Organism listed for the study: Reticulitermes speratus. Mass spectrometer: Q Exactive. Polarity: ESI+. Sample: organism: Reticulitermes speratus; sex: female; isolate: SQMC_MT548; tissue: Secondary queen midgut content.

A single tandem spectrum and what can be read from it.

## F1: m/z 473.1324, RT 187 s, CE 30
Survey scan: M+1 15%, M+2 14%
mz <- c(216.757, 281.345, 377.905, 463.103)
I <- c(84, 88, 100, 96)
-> Ion formula probably C21H26KN2O8+. This ion alone may not settle the call. Some main peaks are unassigned, so the spectrum may be mixed.
